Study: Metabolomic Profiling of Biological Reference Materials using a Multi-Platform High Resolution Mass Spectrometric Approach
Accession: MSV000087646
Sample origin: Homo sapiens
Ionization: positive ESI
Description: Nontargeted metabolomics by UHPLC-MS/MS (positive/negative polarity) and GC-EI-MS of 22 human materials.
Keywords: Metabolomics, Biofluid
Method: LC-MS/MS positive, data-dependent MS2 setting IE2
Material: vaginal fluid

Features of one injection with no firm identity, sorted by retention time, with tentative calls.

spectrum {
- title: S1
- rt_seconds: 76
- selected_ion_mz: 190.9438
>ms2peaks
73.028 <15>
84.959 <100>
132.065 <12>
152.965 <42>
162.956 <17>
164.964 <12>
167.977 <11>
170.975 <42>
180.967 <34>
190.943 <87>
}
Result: Reads as inorganic or metal-containing ion. (p = 0.80)

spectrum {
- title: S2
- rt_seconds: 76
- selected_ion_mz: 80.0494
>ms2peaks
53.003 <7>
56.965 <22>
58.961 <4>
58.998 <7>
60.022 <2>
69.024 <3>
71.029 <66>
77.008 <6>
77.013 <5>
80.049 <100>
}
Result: Best ion formula, uncertain: C5H6N+. The call may need more than this one scan.

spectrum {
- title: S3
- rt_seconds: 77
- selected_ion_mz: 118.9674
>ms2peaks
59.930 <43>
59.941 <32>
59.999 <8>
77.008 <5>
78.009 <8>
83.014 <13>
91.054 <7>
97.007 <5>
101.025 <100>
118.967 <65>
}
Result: Reads as inorganic or metal-containing ion. This scan alone may not settle the call. (p = 0.69)

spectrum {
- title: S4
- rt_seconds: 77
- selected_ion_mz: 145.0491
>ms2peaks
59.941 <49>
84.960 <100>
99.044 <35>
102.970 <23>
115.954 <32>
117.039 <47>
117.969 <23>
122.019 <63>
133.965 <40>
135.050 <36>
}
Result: Best ion formula, uncertain: C6H9O4+. Much of the strong signal is not assigned to this ion.

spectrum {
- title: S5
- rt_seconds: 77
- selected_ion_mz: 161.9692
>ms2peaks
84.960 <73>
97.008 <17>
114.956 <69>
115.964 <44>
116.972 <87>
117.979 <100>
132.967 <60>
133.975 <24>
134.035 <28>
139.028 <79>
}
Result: Reads as inorganic or metal-containing ion. (p = 0.80)

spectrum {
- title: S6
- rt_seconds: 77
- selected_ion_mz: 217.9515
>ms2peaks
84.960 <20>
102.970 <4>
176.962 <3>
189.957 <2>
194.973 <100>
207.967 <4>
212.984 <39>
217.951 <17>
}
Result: Reads as inorganic or metal-containing ion. (p = 0.80)

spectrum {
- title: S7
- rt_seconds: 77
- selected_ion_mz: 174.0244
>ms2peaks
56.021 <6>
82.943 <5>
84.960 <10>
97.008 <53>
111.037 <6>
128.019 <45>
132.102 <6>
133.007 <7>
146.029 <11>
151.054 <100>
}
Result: Precursor loses CO to 146.029, CH2O2 to 128.019. Formula: undetermined. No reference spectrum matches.

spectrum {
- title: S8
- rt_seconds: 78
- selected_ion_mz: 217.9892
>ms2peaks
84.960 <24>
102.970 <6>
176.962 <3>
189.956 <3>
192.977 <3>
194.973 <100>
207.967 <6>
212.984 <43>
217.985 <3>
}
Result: Reads as inorganic or metal-containing ion. (p = 0.80)
